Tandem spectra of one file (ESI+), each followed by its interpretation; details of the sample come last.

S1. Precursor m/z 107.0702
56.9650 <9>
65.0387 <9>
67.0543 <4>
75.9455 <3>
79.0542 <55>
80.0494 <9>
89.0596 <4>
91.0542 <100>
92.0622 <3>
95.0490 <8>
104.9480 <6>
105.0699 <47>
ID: Tentative composition C4H11O3+. The call may need more than this one scan. RT = 25.7 min

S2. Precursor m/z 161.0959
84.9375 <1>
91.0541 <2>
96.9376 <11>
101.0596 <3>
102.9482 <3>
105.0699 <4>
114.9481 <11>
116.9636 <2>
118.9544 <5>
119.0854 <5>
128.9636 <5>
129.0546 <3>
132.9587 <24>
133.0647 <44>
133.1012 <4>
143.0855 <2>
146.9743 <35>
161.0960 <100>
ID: The ion is C11H13O+. RT = 25.7 min

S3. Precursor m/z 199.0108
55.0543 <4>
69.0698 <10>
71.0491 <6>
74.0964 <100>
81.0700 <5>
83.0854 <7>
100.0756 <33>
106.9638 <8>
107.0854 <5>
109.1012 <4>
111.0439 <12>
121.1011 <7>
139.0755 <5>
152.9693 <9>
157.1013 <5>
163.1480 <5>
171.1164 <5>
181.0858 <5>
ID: Reads as nickel adduct ion (NiC4H13O5+). This scan alone may not settle the call. Estimated probability 0.72. RT = 25.7 min

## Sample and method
Acquired on: Q Exactive HF
Setting: river, Luxembourg monitoring
Extract: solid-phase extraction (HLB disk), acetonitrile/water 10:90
Method: LC-HRMS Q Exactive HF, positive mode
Material: river surface water
Title: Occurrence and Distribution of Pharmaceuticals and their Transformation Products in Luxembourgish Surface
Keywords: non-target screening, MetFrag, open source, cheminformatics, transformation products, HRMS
